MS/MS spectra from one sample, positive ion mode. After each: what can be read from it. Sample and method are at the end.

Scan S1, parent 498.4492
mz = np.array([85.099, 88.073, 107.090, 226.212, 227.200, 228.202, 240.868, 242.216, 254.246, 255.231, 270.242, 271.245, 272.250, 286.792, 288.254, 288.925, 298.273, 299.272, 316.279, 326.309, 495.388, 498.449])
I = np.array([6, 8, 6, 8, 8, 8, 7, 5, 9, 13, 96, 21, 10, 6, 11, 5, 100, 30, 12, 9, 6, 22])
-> Ranked ion formulas (unconfirmed): C30H60NO4+, score 0.20. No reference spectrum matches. Retention 9.4 min.

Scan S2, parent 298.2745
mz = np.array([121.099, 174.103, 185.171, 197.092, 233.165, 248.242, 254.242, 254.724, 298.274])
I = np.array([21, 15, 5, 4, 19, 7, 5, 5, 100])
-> Tentative composition C18H36NO2+. Retention 9.5 min.

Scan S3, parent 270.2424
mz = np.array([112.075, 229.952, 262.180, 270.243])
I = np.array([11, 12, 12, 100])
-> Tentative composition C16H32NO2+. Retention 9.5 min.

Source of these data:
Species named by the depositors: Homo sapiens
Acquired on: maXis
Run details: method: UPLC-Q-TOF maXis positive mode; material: personal beauty product
Dataset: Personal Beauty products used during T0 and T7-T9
